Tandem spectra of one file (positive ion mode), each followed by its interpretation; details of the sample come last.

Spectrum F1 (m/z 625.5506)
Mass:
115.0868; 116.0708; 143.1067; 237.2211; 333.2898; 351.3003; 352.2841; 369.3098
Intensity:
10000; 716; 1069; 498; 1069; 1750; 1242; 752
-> By mass alone: 143.1067 C8H15O2+, 116.0708 C5H10NO2+, 115.0868 C5H11N2O+. It comes off at 7.4 min.

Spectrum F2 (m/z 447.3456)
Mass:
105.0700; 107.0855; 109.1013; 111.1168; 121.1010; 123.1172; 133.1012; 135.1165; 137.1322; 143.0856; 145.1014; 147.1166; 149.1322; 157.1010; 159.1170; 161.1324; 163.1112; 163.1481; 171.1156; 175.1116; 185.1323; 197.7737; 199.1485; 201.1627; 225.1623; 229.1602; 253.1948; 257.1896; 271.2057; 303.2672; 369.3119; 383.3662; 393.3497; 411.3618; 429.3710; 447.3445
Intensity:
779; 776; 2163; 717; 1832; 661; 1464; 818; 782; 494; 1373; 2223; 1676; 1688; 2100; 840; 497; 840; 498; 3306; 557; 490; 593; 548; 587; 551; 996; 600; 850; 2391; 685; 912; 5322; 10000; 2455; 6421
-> By mass alone: 163.1481 C12H19+, 161.1324 C12H17+, 159.1170 C12H15+, 157.1010 C12H13+, 149.1322 C11H17+, 147.1166 C11H15+, 145.1014 C11H13+, 137.1322 C10H17+, 135.1165 C10H15+, 133.1012 C10H13+, 123.1172 C9H15+, 111.1168 C8H15+, 109.1013 C8H13+, 107.0855 C8H11+, 105.0700 C8H9+. It comes off at 7.4 min.

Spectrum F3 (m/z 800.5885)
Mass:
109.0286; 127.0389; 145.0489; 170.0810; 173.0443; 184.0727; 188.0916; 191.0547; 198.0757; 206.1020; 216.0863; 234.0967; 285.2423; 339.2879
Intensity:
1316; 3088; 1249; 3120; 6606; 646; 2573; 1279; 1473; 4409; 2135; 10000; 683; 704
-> By mass alone: 170.0810 C8H12NO3+, 127.0389 C6H7O3+, 109.0286 C6H5O2+. It comes off at 7.5 min.

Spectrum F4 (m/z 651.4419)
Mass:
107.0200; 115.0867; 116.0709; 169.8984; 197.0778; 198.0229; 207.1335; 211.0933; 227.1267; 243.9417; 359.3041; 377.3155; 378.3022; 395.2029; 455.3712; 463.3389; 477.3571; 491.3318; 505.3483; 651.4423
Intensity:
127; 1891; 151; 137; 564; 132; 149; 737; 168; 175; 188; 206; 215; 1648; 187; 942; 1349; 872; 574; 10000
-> By mass alone: 116.0709 C5H10NO2+, 115.0867 C5H11N2O+. It comes off at 7.5 min.

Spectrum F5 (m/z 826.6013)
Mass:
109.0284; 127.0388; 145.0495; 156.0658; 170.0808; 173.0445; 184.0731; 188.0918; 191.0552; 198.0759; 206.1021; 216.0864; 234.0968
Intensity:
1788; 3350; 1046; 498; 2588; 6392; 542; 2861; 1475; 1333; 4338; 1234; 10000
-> By mass alone: 127.0388 C6H7O3+, 109.0284 C6H5O2+. It comes off at 7.5 min.

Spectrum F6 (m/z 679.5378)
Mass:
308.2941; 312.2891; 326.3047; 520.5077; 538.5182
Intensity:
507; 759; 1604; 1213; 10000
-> Unknown. It comes off at 7.6 min.

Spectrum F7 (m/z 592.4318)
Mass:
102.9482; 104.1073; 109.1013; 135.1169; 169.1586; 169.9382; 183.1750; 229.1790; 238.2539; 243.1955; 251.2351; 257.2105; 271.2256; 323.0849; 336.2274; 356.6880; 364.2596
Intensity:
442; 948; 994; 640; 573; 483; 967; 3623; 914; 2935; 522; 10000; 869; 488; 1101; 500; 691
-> By mass alone: 169.1586 C11H21O+, 135.1169 C10H15+, 109.1013 C8H13+, 104.1073 C5H14NO+. It comes off at 7.6 min.

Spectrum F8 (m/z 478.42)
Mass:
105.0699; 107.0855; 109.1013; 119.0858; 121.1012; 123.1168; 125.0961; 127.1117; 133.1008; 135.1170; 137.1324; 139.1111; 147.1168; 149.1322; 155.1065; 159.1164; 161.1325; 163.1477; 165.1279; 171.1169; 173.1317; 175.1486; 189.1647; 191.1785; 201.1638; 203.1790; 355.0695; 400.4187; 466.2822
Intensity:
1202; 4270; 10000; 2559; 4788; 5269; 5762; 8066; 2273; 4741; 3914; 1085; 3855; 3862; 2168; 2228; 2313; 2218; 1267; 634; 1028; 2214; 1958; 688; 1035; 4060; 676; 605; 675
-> By mass alone: 173.1317 C13H17+, 171.1169 C13H15+, 165.1279 C11H17O+, 163.1477 C12H19+, 161.1325 C12H17+, 159.1164 C12H15+, 155.1065 C9H15O2+, 149.1322 C11H17+, 147.1168 C11H15+, 137.1324 C10H17+, 135.1170 C10H15+, 133.1008 C10H13+, 127.1117 C8H15O+, 125.0961 C8H13O+, 123.1168 C9H15+, 119.0858 C9H11+, 109.1013 C8H13+, 107.0855 C8H11+, 105.0699 C8H9+. It comes off at 7.6 min.

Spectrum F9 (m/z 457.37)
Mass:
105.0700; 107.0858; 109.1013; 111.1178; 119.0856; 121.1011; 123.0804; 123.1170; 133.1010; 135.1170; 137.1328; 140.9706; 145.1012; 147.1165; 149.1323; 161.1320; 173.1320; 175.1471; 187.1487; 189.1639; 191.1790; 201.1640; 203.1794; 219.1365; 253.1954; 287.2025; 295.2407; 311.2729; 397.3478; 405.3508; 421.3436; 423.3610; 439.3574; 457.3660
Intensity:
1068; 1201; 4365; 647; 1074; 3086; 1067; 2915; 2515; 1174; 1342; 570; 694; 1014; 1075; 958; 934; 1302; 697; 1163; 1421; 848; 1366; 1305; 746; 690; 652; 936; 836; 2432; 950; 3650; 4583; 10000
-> By mass alone: 173.1320 C13H17+, 161.1320 C12H17+, 149.1323 C11H17+, 147.1165 C11H15+, 145.1012 C11H13+, 137.1328 C10H17+, 135.1170 C10H15+, 133.1010 C10H13+, 123.1170 C9H15+, 123.0804 C8H11O+, 119.0856 C9H11+, 109.1013 C8H13+, 107.0858 C8H11+, 105.0700 C8H9+. It comes off at 7.7 min.

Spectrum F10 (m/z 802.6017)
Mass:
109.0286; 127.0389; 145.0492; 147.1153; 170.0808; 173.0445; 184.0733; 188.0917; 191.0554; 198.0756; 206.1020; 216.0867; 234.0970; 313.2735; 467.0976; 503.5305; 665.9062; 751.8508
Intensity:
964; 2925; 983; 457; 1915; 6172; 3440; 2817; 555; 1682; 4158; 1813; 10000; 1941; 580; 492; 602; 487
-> By mass alone: 127.0389 C6H7O3+, 109.0286 C6H5O2+. It comes off at 7.7 min.

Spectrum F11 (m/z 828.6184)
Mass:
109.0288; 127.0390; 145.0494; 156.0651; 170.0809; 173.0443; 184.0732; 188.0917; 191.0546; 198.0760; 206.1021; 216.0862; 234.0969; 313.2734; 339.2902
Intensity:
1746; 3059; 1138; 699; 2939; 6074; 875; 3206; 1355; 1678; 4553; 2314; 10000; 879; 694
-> By mass alone: 127.0390 C6H7O3+, 109.0288 C6H5O2+. It comes off at 7.8 min.

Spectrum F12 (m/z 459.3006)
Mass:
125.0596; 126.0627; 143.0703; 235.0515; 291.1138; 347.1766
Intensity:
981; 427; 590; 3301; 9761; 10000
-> By mass alone: 143.0703 C7H11O3+, 125.0596 C7H9O2+. It comes off at 7.8 min.

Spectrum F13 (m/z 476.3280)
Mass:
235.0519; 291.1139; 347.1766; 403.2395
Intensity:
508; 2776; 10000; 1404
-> No confident match or formula. It comes off at 7.8 min.

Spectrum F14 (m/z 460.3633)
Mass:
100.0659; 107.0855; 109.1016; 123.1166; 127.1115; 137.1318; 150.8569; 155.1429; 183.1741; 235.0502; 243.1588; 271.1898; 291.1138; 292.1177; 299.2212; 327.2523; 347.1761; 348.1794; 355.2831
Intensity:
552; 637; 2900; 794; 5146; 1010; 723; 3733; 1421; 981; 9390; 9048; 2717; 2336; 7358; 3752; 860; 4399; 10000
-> By mass alone: 155.1429 C10H19O+, 137.1318 C10H17+, 127.1115 C8H15O+, 123.1166 C9H15+, 109.1016 C8H13+, 107.0855 C8H11+. It comes off at 7.8 min.

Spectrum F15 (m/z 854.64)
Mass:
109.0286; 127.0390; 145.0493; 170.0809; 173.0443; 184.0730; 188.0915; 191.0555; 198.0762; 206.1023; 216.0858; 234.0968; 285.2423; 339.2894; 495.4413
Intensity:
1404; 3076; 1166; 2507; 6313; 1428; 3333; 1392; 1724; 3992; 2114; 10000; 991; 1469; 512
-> By mass alone: 127.0390 C6H7O3+, 109.0286 C6H5O2+. It comes off at 7.8 min.

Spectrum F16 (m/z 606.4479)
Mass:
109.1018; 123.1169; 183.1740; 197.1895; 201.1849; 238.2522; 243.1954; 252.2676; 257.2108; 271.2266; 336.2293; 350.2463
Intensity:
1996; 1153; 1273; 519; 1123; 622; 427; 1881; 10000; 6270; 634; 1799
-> By mass alone: 123.1169 C9H15+, 109.1018 C8H13+. It comes off at 7.9 min.

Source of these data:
The study covers: Homo sapiens, Felis catus
Mass spectrometer: qExactive
Sample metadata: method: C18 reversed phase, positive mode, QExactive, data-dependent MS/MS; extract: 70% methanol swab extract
Title: Fermentation Festival Samples GNPS
Keywords: Fermentation
MassIVE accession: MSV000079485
